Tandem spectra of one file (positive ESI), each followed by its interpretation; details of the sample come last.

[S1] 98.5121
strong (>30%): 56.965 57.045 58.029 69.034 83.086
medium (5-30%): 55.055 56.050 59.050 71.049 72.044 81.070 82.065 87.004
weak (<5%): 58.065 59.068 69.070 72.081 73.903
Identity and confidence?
No annotation. Retention 488 s. Collision energy 40.

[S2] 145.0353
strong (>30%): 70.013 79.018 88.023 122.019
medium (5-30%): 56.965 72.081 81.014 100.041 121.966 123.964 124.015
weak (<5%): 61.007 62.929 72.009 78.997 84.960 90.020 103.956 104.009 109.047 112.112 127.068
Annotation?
Small ions: 79.018 C5H3O+. Retention 489 s. Collision energy 40.

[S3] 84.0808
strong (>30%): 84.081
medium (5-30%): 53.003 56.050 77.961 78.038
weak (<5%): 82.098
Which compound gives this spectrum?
Composition C5H10N+; not identified further. May be an in-source fragment. Retention 489 s. Collision energy 40.

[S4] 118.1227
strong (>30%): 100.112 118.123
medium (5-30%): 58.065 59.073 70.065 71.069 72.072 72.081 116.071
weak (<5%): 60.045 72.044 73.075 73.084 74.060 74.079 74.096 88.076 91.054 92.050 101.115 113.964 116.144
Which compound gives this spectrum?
Tentatively N,N-Diethylethanolamine, CCN(CC)CCO (C6H15NO, [M+H]+). Class: Organonitrogen compounds. The spectrum may be mixed. Retention 490 s. Collision energy 40.
Peak assignments: 118.123: C6H16NO+ (precursor); 100.112: C6H14N+ (loss of H2O); 88.076: C4H10NO+ (loss of C2H6); 74.096: C4H12N+ (loss of C2H4O); 72.081: C4H10N+ (loss of C2H6O); 70.065: C4H8N+ (loss of C2H8O); 60.045: C2H6NO+ (loss of C4H10); 58.065: C3H8N+ (loss of C3H8O)
Ranked candidates for C6H15NO [M+H]+: N,N-Diethylethanolamine, CCN(CC)CCO: 0.61; something else: 0.39

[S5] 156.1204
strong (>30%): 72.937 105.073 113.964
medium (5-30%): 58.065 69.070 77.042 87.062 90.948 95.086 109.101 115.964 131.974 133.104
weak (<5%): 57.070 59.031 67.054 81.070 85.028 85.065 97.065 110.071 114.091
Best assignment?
Unknown. Retention 490 s. Collision energy 40.

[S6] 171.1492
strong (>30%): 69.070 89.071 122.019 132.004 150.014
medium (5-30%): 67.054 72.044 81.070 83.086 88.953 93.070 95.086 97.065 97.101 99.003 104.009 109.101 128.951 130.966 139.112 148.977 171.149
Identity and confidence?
Ion formula probably C9H19N2O+. This spectrum alone may not be enough to confirm it. Some main peaks are unassigned, so the spectrum may be mixed. The spectrum may be mixed. Retention 490 s. Collision energy 40.

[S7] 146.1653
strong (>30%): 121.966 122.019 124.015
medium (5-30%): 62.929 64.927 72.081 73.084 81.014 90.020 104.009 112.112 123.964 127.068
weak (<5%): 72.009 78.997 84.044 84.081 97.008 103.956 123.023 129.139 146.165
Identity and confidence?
Small ions: 72.081 C4H10N+. Retention 490 s. Collision energy 40.

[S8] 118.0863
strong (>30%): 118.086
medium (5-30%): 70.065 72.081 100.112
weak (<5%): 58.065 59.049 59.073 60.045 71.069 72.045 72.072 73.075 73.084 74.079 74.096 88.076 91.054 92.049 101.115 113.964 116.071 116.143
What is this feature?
Composition C5H12NO2+; not identified further. Class: Carboxylic acids and derivatives. Retention 491 s. Collision energy 40.
Peak assignments: 118.086: C5H12NO2+ (precursor); 88.076: C4H10NO+ (loss of CH2O); 74.096: C4H12N+ (loss of CO2); 72.081: C4H10N+ (loss of CH2O2); 72.045: C3H6NO+ (loss of C2H6O); 70.065: C4H8N+ (loss of CH4O2); 60.045: C2H6NO+ (loss of C3H6O); 59.049: C3H7O+ (loss of C2H5NO); 58.065: C3H8N+ (loss of C2H4O2)

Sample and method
Organism or sample type: Caenorhabditis elegans
Treatment: heat shock
Method: positive mode
Extract: Unfractionated
Project: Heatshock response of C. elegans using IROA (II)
